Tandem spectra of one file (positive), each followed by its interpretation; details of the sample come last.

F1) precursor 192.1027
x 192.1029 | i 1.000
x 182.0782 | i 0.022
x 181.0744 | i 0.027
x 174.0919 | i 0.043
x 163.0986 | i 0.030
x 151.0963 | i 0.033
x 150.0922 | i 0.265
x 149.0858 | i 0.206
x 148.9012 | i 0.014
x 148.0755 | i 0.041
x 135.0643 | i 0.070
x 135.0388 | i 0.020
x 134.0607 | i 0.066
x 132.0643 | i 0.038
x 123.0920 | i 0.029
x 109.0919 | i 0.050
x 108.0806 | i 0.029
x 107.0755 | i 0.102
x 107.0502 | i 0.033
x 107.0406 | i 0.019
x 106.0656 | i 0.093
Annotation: Composition C11H14NO2+; not identified further. This scan alone may not settle the call. RT 2.4 min.

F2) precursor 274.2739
x 274.2724 | i 1.000 | ann precursor
x 272.2596 | i 0.011
x 257.2625 | i 0.033
x 256.2659 | i 0.157 | ann C16H34NO+ loss of H2O
x 250.2757 | i 0.008
x 247.0961 | i 0.006
x 247.0427 | i 0.007
x 244.2257 | i 0.008 | ann C14H30NO2+ loss of C2H6
x 231.2524 | i 0.007
x 230.2459 | i 0.024
x 214.0878 | i 0.013
x 212.2389 | i 0.014 | ann C14H30N+ loss of C2H6O2
x 210.9735 | i 0.011
x 209.0289 | i 0.009
x 192.9572 | i 0.011
x 191.0884 | i 0.009
x 169.1035 | i 0.015
x 157.0992 | i 0.010
x 140.1438 | i 0.009 | ann C9H18N+
x 137.0841 | i 0.014
x 137.0612 | i 0.017
x 129.0710 | i 0.009
x 120.0772 | i 0.011
x 115.9773 | i 0.011
x 110.0704 | i 0.008
x 106.0870 | i 0.076 | ann C4H12NO2+
x 104.0677 | i 0.008
x 102.0909 | i 0.026 | ann C5H12NO+
Annotation: Composition C16H36NO2+; not identified further. RT 4.9 min.
Ranked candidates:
  Palmitic acid, CCCCCCCCCCCCCCCC(=O)O as [M+NH4]+ (0.24)
  Lauryldiethanolamine, CCCCCCCCCCCCN(CCO)CCO as [M+H]+ (0.05)
  other (0.71)

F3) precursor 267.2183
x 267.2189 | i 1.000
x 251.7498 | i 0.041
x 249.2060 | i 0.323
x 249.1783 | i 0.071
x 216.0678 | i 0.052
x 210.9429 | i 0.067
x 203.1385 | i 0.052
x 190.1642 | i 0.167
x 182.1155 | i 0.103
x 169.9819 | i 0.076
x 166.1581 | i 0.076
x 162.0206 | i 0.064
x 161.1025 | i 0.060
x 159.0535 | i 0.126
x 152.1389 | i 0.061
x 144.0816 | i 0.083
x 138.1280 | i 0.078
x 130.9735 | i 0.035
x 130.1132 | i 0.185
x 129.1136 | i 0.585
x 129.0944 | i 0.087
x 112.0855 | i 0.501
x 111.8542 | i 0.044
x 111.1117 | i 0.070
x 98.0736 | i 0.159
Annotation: Small ions: 138.1280 C9H16N+. RT 3.5 min.

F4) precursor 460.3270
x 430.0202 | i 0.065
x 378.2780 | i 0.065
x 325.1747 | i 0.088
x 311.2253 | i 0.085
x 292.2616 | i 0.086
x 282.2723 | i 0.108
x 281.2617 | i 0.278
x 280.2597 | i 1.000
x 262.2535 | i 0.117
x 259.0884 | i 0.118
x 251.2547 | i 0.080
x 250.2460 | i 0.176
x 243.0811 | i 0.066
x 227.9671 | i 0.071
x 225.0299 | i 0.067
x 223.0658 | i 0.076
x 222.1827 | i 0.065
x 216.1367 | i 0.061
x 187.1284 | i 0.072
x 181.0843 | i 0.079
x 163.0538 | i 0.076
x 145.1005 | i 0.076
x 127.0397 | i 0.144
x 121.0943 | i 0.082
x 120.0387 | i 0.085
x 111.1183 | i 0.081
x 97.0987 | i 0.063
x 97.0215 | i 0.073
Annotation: Best ion formula, uncertain: C24H46NO7+. RT 5.1 min.

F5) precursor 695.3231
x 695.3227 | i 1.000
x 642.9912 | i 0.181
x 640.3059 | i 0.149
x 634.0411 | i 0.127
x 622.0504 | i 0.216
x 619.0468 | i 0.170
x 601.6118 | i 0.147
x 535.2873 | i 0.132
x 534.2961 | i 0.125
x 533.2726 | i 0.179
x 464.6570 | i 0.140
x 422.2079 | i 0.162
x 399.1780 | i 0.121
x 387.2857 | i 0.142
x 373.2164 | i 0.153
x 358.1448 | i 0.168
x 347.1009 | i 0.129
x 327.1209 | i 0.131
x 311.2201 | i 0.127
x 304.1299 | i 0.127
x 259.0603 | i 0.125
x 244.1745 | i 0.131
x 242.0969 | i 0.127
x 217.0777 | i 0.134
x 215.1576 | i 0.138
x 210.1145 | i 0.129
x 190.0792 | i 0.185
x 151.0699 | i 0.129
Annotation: Best ion formula, uncertain: C33H52NaO14+. This scan alone may not settle the call. RT 5.1 min.

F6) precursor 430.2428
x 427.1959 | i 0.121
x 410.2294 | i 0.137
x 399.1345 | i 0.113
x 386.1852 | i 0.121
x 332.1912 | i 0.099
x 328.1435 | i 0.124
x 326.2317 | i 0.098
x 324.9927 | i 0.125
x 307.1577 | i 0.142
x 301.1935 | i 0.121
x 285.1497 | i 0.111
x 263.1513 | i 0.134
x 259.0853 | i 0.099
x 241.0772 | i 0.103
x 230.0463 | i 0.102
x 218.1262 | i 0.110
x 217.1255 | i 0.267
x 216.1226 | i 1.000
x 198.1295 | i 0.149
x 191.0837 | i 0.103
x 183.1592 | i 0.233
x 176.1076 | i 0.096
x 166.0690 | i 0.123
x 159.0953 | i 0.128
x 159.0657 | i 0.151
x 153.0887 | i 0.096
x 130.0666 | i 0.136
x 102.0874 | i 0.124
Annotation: Composition C21H36NO8+; not identified further. This scan alone may not settle the call. RT 3.3 min.

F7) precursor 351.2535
x 259.2040 | i 1.000 | ann C18H27O+ loss of C3H8O3
x 241.1951 | i 0.760 | ann C18H25+
x 231.1730 | i 0.159 | ann C16H23O+
x 199.1480 | i 0.335
x 186.1319 | i 0.207
x 185.1321 | i 0.310 | ann C14H17+
x 175.1497 | i 0.672 | ann C13H19+
x 174.1352 | i 0.177
x 173.1336 | i 0.377 | ann C13H17+
x 171.1168 | i 0.438 | ann C13H15+
x 163.1502 | i 0.250
x 161.1328 | i 0.753 | ann C12H17+
x 159.1165 | i 0.347 | ann C12H15+
x 149.1335 | i 0.302 | ann C11H17+
x 147.1158 | i 0.278 | ann C11H15+
x 145.1002 | i 0.342 | ann C11H13+
x 143.0854 | i 0.266 | ann C11H11+
x 141.0718 | i 0.258
x 135.1166 | i 0.398 | ann C10H15+
x 133.1014 | i 0.783 | ann C10H13+
x 131.0870 | i 0.326 | ann C10H11+
x 130.0803 | i 0.171
x 121.1023 | i 0.424 | ann C9H13+
x 119.0854 | i 0.793 | ann C9H11+
x 113.0966 | i 0.174 | ann C7H13O+
x 107.0844 | i 0.170 | ann C8H11+
x 105.0710 | i 0.423 | ann C8H9+
x 95.0888 | i 0.362
Annotation: Tentatively the lipid MG 18:4 (C21H34O4, [M+H]+). RT 5.3 min.

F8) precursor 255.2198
x 255.2190 | i 1.000 | ann precursor
x 238.2107 | i 0.054
x 238.0741 | i 0.066
x 237.2092 | i 0.210 | ann C13H25N4+ loss of H2O
x 202.0603 | i 0.071
x 200.2531 | i 0.030
x 198.1809 | i 0.076
x 196.1671 | i 0.095
x 153.1021 | i 0.094 | ann C8H13N2O+
x 130.1139 | i 0.031
x 129.1138 | i 0.356 | ann C5H13N4+
x 113.0836 | i 0.095
x 112.0885 | i 0.562
x 99.1164 | i 0.070 | ann C7H15+
x 98.0672 | i 0.049
x 95.0833 | i 0.091
Annotation: Likely formula C13H26N4O ([M+H]+, ion C13H27N4O+). RT 3.4 min.
Ranked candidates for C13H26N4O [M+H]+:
  CCCCCCCC(=O)NCCC1CN=C(N)N1 (in silico) (0.12)
  other (0.88)

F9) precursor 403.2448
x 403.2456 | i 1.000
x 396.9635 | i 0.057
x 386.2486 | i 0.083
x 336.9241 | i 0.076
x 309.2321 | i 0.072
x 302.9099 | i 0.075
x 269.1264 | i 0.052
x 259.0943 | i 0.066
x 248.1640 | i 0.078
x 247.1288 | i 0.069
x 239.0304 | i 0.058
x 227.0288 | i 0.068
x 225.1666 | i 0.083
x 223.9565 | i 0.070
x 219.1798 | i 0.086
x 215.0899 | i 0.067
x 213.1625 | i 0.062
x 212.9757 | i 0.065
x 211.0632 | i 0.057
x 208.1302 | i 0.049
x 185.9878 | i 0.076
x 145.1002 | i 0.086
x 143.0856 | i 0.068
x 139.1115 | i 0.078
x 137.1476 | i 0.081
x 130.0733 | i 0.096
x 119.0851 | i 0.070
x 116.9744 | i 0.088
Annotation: Best ion formula, uncertain: C22H36NaO5+. This scan alone may not settle the call. RT 4.9 min.

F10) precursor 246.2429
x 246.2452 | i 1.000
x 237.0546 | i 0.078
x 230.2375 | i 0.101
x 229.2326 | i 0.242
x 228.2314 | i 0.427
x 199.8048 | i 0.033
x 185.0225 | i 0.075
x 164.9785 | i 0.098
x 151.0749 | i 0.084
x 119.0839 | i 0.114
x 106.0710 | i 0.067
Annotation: Best ion formula, uncertain: C14H32NO2+. RT 4.3 min.

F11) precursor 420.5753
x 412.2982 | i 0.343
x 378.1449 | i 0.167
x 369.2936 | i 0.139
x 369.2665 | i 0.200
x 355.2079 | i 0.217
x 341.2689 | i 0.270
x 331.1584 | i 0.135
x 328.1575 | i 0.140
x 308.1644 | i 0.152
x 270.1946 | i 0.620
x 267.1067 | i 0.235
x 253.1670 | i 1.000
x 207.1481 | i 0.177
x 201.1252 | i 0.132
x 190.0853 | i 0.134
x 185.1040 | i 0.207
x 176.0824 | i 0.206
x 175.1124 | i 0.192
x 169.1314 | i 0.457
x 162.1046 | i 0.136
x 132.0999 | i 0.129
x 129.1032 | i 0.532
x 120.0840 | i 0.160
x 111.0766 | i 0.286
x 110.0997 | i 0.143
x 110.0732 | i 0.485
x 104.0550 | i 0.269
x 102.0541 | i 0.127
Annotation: Small ions: 129.1032 C6H13N2O+, 102.0541 C4H8NO2+. RT 3.0 min.

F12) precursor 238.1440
x 238.1437 | i 0.116 | ann precursor
x 179.1279 | i 0.128
x 178.1232 | i 1.000 | ann C11H16NO+ loss of C2H4O2
x 150.1290 | i 0.080 | ann C10H16N+ loss of C3H4O3
x 149.0867 | i 0.057
x 148.0759 | i 0.151 | ann C9H10NO+ loss of C4H10O2
x 137.0967 | i 0.071 | ann C9H13O+
x 136.1114 | i 0.289 | ann C9H14N+
x 119.0843 | i 0.036
x 109.0671 | i 0.092
x 95.0751 | i 0.067
Annotation: Likely formula C13H19NO3 ([M+H]+, ion C13H20NO3+). RT 4.6 min.

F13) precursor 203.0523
x 199.1082 | i 0.084
x 198.0394 | i 0.098
x 187.1544 | i 0.149
x 186.0484 | i 1.000
x 185.0414 | i 0.366 | ann C12H9S+ loss of H2O
x 184.9987 | i 0.039
x 153.0497 | i 0.058
x 125.0108 | i 0.225
x 109.0097 | i 0.075 | ann C6H5S+ loss of C6H6O
Annotation: Tentatively Diphenylsulfoxide, [O-][S+](c1ccccc1)c1ccccc1 (C12H10OS, [M+H]+). This scan alone may not settle the call. RT 4.1 min.
Ranked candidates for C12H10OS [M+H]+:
  Diphenylsulfoxide, [O-][S+](c1ccccc1)c1ccccc1 (0.61)
  other (0.39)

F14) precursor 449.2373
x 438.6620 | i 0.181
x 416.2388 | i 0.155
x 408.2361 | i 0.165
x 385.8212 | i 0.158
x 338.8059 | i 0.179
x 334.1224 | i 0.158
x 270.1443 | i 0.165 | ann C12H20N3O4+
x 242.0692 | i 0.152
x 227.1055 | i 0.145
x 211.1948 | i 0.153
x 205.0987 | i 0.158 | ann C11H13N2O2+
x 203.1040 | i 1.000 | ann C8H15N2O4+
x 202.1288 | i 0.339
x 197.1635 | i 0.149 | ann C11H21N2O+
x 194.1041 | i 0.142 | ann C7H16NO5+
x 181.0637 | i 0.153
x 177.1048 | i 0.163
x 175.1057 | i 0.229
x 173.1262 | i 0.163
x 171.1202 | i 0.139
x 157.0945 | i 0.163
x 157.0539 | i 0.150
x 148.0359 | i 0.137 | ann C3H6N3O4+
x 143.1223 | i 0.176
x 122.0217 | i 0.129
x 120.0820 | i 0.268 | ann C8H10N+
x 112.0378 | i 0.163
x 101.0724 | i 0.223 | ann C4H9N2O+
Annotation: Likely formula C22H32N4O6 ([M+H]+, ion C22H33N4O6+). This scan alone may not settle the call. RT 2.6 min.
Ranked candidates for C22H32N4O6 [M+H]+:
  CCC(C)C(NC(=O)CN)C(=O)N1CCCC1C(=O)NC(Cc1ccc(O)cc1)C(=O)O (in silico) (0.14)
  other (0.86)

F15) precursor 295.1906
x 277.1836 | i 0.093
x 269.0299 | i 0.063
x 231.1727 | i 0.046 | ann C16H23O+ loss of CH2O2 + H2O
x 213.1776 | i 0.044
x 205.1937 | i 0.048 | ann C15H25+ loss of C2H2O4
x 203.1817 | i 0.066
x 203.0834 | i 0.060
x 195.1157 | i 0.110 | ann C15H15+
x 191.0955 | i 0.058
x 191.0584 | i 0.062
x 185.1361 | i 0.046
x 181.9909 | i 0.053
x 179.1483 | i 0.122
x 177.0865 | i 0.040
x 156.0820 | i 0.059
x 149.1001 | i 0.050
x 149.0843 | i 0.048
x 147.1165 | i 0.063 | ann C11H15+
x 141.0470 | i 0.098
x 140.9209 | i 0.043
x 138.0659 | i 0.048
x 137.1136 | i 0.056
x 137.0945 | i 0.053
x 137.0598 | i 1.000 | ann C8H9O2+
x 135.1194 | i 0.048
x 133.1020 | i 0.058 | ann C10H13+
x 131.0854 | i 0.066 | ann C10H11+
x 95.0866 | i 0.086 | ann C7H11+
Annotation: Likely formula C17H26O4 ([M+H]+, ion C17H27O4+). RT 4.9 min.

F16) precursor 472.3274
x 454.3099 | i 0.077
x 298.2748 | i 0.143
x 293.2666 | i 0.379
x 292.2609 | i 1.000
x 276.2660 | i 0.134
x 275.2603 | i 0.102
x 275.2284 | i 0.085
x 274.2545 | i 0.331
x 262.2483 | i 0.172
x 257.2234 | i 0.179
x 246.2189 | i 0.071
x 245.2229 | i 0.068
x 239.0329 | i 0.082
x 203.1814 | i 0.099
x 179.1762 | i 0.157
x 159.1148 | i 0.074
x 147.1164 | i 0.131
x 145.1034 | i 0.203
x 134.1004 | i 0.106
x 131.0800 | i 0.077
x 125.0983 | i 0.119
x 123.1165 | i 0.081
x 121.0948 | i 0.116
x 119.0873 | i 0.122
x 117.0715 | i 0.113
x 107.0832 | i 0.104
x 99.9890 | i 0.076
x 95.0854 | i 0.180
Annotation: Best ion formula, uncertain: C25H46NO7+. RT 5.1 min.

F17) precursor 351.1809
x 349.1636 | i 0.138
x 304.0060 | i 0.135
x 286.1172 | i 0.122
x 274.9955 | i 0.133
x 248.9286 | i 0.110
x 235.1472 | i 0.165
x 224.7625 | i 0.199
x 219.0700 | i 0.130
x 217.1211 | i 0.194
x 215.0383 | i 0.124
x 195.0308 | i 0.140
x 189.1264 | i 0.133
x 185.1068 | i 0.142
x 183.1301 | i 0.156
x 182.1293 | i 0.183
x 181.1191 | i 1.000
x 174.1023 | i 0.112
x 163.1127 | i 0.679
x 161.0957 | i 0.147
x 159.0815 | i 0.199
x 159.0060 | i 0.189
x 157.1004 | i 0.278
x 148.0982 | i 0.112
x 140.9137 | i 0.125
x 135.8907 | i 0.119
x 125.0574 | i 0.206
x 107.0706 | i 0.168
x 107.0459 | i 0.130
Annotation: Best ion formula, uncertain: C19H27O6+. This ion alone may not settle the call. Some main peaks are unassigned, so the spectrum may be mixed. RT 4.2 min.

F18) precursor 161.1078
x 156.0623 | i 0.049
x 155.0650 | i 0.120
x 145.0809 | i 0.166
x 144.0796 | i 1.000 | ann C10H10N+ loss of NH3
x 143.0733 | i 0.390
x 142.0627 | i 0.072
x 127.0528 | i 0.065
x 118.0745 | i 0.042
x 118.0609 | i 0.048
x 117.0594 | i 0.238
x 116.0533 | i 0.051
x 115.0524 | i 0.194
x 103.0543 | i 0.051 | ann C8H7+ loss of C2H6N2
Annotation: Likely Tryptamine, NCCc1c[nH]c2ccccc12 (C10H12N2, [M+H]+). RT 1.1 min.
Ranked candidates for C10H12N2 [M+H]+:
  Tryptamine, NCCc1c[nH]c2ccccc12 (0.81)
  other (0.19)

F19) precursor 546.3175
x 546.3161 | i 0.104 | ann precursor
x 528.3105 | i 0.114 | ann C27H47NO7P+ loss of H2O
x 504.2705 | i 0.154 | ann C24H43NO8P+ loss of C3H6
x 503.2744 | i 0.652 | ann C25H44O8P+ loss of C2H5N
x 499.2643 | i 0.094
x 486.2731 | i 0.095
x 485.2654 | i 0.317 | ann C25H42O7P+ loss of C2H7NO
x 406.3058 | i 0.301 | ann C21H45NO4P+
x 405.2969 | i 0.696 | ann C25H41O4+
x 387.2842 | i 0.155
x 374.3041 | i 0.176 | ann C24H40NO2+
x 333.2713 | i 0.096
x 332.2664 | i 0.205
x 331.2611 | i 1.000 | ann C22H35O2+
x 320.2399 | i 0.121
x 303.1270 | i 0.096
x 213.1630 | i 0.088 | ann C16H21+
x 205.1546 | i 0.207
x 198.0477 | i 0.092
x 179.1456 | i 0.187
x 175.1551 | i 0.167
x 173.0235 | i 0.156
x 155.0093 | i 0.141 | ann C3H8O5P+
x 147.1216 | i 0.126
x 145.1018 | i 0.117 | ann C11H13+
x 133.1034 | i 0.195
x 131.0858 | i 0.096 | ann C10H11+
x 98.9860 | i 0.112
Annotation: Best ion formula, uncertain: C27H49NO8P+. Class: Glycerophospholipids. RT 5.3 min.

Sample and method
Organism or sample type: Oculina patagonica
MS platform: maXis
Study design: Oculina patagonica corals and the pathogens Vibrio mediterranei and Vibrio coralliilyticus were studied alone and together, in petri-dish cultures and in coral experiments at 20 and 28 °C. Corals were uninfected, infected, or exposed to vibrios enclosed in dialysis membranes. The aim was to see how Vibrio competition changes coral metabolomes.
Sample: treatment: coral with the two vibrios in the same membrane; material: coral tissue; method: C18 reversed phase, ESI positive, maXis Q-TOF; setting: 20 °C
Dataset: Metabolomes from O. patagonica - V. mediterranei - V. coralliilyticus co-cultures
Tags: Coral, vibrio, Coral bleaching
